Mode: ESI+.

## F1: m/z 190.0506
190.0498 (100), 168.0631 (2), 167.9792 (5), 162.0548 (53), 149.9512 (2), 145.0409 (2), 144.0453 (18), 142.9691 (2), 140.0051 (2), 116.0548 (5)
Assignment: Tentatively Kynurenic acid, O=C(O)c1cc(=O)c2ccccc2[nH]1 (C10H7NO3, [M+H]+). A better scan would help confirm this. Confidence 0.52. Observed at 140 s.
Assigned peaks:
  162.0548: C9H8NO2+ loss of CO
  190.0498: precursor
Possible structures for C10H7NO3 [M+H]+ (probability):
  0.52 Kynurenic acid, O=C(O)c1cc(=O)c2ccccc2[nH]1
  0.09 8-hydroxy-2-quinolinecarboxylic acid, O=C(O)c1ccc2cccc(O)c2n1
  0.39 something else

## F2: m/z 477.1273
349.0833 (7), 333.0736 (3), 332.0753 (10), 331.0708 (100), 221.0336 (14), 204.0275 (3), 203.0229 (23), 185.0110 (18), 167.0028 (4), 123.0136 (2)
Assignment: Likely metal adduct ion. Confidence 0.73. Observed at 113 s.

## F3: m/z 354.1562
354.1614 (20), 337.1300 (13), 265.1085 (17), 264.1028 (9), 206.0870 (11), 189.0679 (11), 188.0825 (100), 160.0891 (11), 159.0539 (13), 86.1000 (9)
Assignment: Ion formula probably C18H20N5O3+. Confidence 0.58. Observed at 145 s.
Assigned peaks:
  159.0539: C7H5N5+•
  265.1085: C15H13N4O+ loss of C3H7NO2
  337.1300: C18H17N4O3+ loss of NH3
Possible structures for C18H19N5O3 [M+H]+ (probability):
  0.22 Cn1c(CN)nc2cc(C(=O)N(CCC(=O)O)c3ccccn3)ccc21
  0.78 something else

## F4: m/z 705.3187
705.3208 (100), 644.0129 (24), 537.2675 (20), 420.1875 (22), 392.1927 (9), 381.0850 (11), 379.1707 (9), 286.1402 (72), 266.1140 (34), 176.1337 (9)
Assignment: Ion formula probably C31H45N8O11+. A better scan would help confirm this. Confidence 0.73. Observed at 145 s.

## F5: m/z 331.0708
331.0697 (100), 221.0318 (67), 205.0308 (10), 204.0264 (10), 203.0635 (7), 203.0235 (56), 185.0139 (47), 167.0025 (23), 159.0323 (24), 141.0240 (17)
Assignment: Likely metal adduct ion. Confidence 0.62. Observed at 114 s.

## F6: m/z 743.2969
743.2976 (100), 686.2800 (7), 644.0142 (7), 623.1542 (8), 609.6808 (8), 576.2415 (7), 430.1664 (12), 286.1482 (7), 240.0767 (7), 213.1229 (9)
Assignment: C31H44N8NaO12+; most likely C31H44N8O12 as [M+Na]+. No structure assigned. This ion alone may not settle the call. Confidence 0.72. Observed at 139 s.
Assigned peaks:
  213.1229: C10H17N2O3+
  686.2800: C31H40N7O11+ loss of H4NNaO
  743.2976: precursor

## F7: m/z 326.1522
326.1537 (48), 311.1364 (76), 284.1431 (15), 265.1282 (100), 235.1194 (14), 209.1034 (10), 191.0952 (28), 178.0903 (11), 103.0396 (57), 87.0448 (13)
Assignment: By mass alone: 103.0396 C4H7O3+, 87.0448 C4H7O2+. Observed at 148 s.

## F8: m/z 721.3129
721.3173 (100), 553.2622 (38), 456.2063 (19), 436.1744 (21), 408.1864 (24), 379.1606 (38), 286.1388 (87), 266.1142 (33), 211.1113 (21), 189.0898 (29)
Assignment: C31H45N8O12+; most likely C31H44N8O12 as [M+H]+. No structure assigned. A better scan would help confirm this. Confidence 0.72. Observed at 137 s.
Assigned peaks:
  189.0898: C12H13O2+
  211.1113: C15H15O+
  721.3173: precursor

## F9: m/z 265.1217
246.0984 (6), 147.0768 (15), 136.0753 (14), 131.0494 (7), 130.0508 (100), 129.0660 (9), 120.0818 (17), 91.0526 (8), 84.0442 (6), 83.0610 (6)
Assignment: By mass alone: 84.0442 C4H6NO+, 83.0610 C4H7N2+. Observed at 148 s.

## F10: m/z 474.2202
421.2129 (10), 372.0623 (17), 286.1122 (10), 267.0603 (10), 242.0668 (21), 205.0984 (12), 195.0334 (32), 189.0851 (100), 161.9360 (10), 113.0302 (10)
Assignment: C19H32N5O9+; most likely C19H31N5O9 as [M+H]+. No structure assigned. A better scan would help confirm this. Confidence 0.82. Observed at 131 s.
Assigned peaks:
  267.0603: C11H11N2O6+
  286.1122: C9H20NO9+

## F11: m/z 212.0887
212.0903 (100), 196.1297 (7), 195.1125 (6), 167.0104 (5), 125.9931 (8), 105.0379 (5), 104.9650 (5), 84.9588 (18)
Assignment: The ion is C8H15NNaO4+. This ion alone may not settle the call. Observed at 68 s.

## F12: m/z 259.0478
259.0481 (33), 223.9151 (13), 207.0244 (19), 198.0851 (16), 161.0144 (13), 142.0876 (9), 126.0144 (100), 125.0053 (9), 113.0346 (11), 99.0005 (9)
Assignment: Ion formula probably C8H11N4O4S+. A better scan would help confirm this. Observed at 52 s.

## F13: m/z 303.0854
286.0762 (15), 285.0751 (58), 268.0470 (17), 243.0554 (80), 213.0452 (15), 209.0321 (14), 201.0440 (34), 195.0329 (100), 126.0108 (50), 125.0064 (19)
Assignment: Ion formula probably C16H15O6+. Some main peaks are unassigned, so the spectrum may be mixed. Observed at 43 s.

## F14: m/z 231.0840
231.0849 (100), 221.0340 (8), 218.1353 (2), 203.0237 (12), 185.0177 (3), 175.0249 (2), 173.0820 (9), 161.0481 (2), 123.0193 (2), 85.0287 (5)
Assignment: Ion formula probably C8H16NaO6+. This ion alone may not settle the call. Observed at 115 s.

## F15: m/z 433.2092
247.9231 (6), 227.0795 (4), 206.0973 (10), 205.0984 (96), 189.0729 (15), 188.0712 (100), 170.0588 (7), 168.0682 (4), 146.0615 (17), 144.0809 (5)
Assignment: C21H29N4O6+; most likely C21H28N4O6 as [M+H]+. No structure assigned. Observed at 131 s.

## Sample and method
Organism or sample type: Homo sapiens
Mass spectrometer: maXis impact HD
Preparation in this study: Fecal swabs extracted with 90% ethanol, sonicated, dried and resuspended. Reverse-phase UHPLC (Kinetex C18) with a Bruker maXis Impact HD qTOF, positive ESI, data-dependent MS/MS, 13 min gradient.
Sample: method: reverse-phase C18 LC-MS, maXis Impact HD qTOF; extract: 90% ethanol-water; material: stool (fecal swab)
Title: American Gut Phase 1 - Metabolomics
Tags: human, stool, fecal, metabolome
Repository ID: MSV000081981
